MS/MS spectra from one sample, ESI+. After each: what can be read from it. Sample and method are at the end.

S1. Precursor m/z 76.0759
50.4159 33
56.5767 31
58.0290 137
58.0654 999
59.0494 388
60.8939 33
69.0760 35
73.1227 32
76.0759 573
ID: C3H10NO+; most likely C3H9NO as [M+H]+. No structure assigned. Likely class: Organonitrogen compounds. RT 4.0 min.
Possible structures for C3H9NO [M+H]+ (probability): Alaninol, CC(N)CO (34%); 3-Amino-1-propanol, NCCCO (6%); 1-Amino-2-propanol, CC(O)CN (4%); something else (56%)
Peak assignments: m/z 58.0654 C3H8N+ (loss of H2O); m/z 59.0494 C3H7O+ (loss of NH3); m/z 76.0759 precursor

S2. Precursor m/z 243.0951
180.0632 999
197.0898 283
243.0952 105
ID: Tentatively N(6)-trifluoroacetyl-lysine, NC(CCCCNC(=O)C(F)(F)F)C(=O)O (C8H13F3N2O3, [M+H]+). RT 4.0 min.
Possible structures for C8H13F3N2O3 [M+H]+ (probability): N(6)-trifluoroacetyl-lysine, NC(CCCCNC(=O)C(F)(F)F)C(=O)O (64%); something else (36%)
Peak assignments: m/z 180.0632 C7H9F3NO+ (loss of CH5NO2); m/z 197.0898 C7H12F3N2O+ (loss of CH2O2); m/z 243.0952 precursor

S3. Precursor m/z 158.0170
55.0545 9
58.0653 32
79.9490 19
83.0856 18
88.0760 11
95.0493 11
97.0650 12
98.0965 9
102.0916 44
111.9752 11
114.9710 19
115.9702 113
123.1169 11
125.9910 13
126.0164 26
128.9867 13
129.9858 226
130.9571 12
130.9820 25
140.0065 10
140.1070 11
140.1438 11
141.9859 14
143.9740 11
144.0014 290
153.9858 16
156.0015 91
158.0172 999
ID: Likely metal adduct ion. RT 4.0 min.

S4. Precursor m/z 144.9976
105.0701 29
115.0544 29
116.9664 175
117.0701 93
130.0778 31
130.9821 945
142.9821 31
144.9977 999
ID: Likely inorganic or metal-containing ion. RT 4.1 min.

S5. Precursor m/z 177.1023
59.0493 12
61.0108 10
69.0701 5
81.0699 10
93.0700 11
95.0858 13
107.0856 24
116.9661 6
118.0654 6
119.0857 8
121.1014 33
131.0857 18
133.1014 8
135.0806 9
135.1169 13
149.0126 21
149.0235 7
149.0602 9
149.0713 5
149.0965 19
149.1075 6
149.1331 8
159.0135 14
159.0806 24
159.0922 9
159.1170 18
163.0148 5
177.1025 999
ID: C10H13N2O+; most likely C10H12N2O as [M+H]+. No structure assigned. RT 4.1 min.

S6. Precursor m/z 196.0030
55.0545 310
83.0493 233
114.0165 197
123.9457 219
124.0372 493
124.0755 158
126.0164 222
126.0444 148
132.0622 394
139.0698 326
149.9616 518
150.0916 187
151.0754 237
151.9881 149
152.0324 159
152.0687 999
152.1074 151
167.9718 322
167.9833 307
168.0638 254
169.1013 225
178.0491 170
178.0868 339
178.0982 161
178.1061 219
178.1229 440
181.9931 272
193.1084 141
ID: Likely iron adduct ion: FeC4H12O5+. A better scan would help confirm this. RT 4.1 min.

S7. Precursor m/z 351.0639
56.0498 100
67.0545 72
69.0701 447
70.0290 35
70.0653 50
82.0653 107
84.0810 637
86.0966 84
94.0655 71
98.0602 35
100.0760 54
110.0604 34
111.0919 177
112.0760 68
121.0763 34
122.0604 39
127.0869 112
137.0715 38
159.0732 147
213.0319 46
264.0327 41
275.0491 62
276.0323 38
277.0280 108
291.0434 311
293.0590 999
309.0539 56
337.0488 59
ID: Neutral losses: C2H4O2 to 291.0434. Fragments with one fitting formula: 127.0869 C6H11N2O+, 112.0760 C6H10NO+, 111.0919 C6H11N2+, 100.0760 C5H10NO+, 94.0655 C6H8N+, 86.0966 C5H12N+, 84.0810 C5H10N+, 82.0653 C5H8N+, 69.0701 C5H9+, 67.0545 C5H7+, 56.0498 C3H6N+. Commonly read as 84.0810 (lysine or pipecolate immonium), though other structures fit. Ranked ion formulas (unconfirmed): C18H12ClN4O2+, score 0.28; C15H15N2O6S+, score 0.11. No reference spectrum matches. RT 4.1 min.

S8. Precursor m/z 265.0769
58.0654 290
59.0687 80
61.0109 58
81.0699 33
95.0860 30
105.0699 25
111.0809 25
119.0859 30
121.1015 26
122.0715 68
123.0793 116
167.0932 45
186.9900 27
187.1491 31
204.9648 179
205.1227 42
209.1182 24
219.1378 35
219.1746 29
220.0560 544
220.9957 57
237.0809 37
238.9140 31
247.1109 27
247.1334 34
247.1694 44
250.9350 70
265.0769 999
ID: Tentatively N(6)-trifluoroacetyl-lysine, NC(CCCCNC(=O)C(F)(F)F)C(=O)O (C8H13F3N2O3, [M+Na]+). Likely class: Carboxylic acids and derivatives. This ion alone may not settle the call. RT 4.1 min.
Peak assignments: m/z 58.0654 C3H8N+; m/z 81.0699 C6H9+; m/z 95.0860 C7H11+; m/z 105.0699 C8H9+; m/z 111.0809 C7H11O+; m/z 119.0859 C6H12FO+; m/z 220.0560 C7H10F3NNaO2+ (loss of CH3NO); m/z 265.0769 precursor

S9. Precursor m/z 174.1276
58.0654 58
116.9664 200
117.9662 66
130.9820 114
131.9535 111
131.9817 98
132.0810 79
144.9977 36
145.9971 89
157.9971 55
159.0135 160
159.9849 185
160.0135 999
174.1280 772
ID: Best ion formula, uncertain: C12H16N+. This ion alone may not settle the call. Some main peaks are unassigned, so the spectrum may be mixed. RT 4.1 min.

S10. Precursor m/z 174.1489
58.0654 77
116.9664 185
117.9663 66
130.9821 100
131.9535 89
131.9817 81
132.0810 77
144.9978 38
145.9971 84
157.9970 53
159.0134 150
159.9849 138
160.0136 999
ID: Best ion formula, uncertain: C9H20NO2+. Some main peaks are unassigned, so the spectrum may be mixed. RT 4.1 min.

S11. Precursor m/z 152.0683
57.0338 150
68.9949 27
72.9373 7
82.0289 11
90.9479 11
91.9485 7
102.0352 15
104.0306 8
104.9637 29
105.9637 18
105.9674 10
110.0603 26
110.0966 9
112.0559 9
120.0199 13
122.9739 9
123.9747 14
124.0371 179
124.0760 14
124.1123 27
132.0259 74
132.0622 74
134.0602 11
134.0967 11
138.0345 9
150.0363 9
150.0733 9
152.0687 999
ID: Best ion formula, uncertain: C6H11NNaO2+. This ion alone may not settle the call. RT 4.2 min.
Peak assignments: m/z 57.0338 C3H5O+ (loss of C3H6NNaO); m/z 68.9949 CH2NaO2+ (loss of C5H9N); m/z 82.0289 C4H4NO+ (loss of C2H7NaO); m/z 110.0603 C6H8NO+ (loss of H3NaO); m/z 124.0371 C4H7NNaO2+ (loss of C2H4); m/z 152.0687 precursor

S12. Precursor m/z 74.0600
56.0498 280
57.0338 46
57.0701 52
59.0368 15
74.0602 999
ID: C3H8NO+; most likely C3H7NO as [M+H]+. No structure assigned. RT 4.2 min.
Possible structures for C3H7NO [M+H]+ (probability): Aminoacetone, CC(=O)CN (28%); something else (72%)
Peak assignments: m/z 56.0498 C3H6N+ (loss of H2O); m/z 57.0338 C3H5O+ (loss of NH3); m/z 74.0602 precursor

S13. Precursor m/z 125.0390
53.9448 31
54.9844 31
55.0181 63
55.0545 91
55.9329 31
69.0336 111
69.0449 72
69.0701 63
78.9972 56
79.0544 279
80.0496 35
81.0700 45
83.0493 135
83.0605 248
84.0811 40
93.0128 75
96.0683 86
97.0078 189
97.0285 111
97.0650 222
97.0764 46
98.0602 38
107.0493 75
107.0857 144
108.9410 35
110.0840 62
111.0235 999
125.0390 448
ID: Neutral losses: C2H4 to 97.0078. No confident formula. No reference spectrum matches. RT 4.3 min.

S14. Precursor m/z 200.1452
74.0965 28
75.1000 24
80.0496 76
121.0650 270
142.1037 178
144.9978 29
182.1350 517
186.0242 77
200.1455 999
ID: Neutral losses: H2O to 182.1350. Fragments with one fitting formula: 80.0496 C5H6N+, 74.0965 C4H12N+. No confident formula. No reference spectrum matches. RT 4.3 min.

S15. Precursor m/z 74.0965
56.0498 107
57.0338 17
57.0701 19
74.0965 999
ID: Best ion formula, uncertain: C4H12N+. RT 4.3 min.

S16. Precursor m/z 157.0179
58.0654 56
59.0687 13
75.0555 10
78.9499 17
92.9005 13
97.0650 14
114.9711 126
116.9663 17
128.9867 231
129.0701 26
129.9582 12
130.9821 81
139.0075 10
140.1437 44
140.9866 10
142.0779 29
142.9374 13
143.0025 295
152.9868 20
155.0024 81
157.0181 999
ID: Neutral losses: C2H4 to 128.9867, C3H6 to 114.9711. No confident formula. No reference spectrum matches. RT 4.3 min.

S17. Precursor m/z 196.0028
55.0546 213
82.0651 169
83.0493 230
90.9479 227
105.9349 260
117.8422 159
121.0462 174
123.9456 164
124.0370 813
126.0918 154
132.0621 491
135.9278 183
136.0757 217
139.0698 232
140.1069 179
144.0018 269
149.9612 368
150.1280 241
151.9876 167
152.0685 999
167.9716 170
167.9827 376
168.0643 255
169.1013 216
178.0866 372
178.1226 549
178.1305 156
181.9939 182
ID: Likely iron adduct ion: FeC4H12O5+. A better scan would help confirm this. RT 4.4 min.

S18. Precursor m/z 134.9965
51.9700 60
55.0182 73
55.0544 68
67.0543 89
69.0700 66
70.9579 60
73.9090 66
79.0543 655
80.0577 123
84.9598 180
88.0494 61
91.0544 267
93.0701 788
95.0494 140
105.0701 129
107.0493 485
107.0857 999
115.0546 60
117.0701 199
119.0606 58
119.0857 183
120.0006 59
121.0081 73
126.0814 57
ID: Fragments with one fitting formula: 55.0182 C3H3O+. No confident formula. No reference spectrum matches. RT 4.5 min.

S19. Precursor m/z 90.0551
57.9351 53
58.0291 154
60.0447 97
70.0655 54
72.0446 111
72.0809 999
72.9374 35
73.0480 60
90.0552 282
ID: Composition C3H8NO2+; not identified further. RT 4.5 min.

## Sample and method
Mass spectrometer: Q Exactive HF
Study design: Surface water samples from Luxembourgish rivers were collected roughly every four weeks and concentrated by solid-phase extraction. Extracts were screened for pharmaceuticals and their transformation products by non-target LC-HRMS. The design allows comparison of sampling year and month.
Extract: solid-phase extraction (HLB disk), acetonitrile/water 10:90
Material: river surface water
Setting: river, Luxembourg monitoring
Method: LC-HRMS Q Exactive HF, positive mode
Study: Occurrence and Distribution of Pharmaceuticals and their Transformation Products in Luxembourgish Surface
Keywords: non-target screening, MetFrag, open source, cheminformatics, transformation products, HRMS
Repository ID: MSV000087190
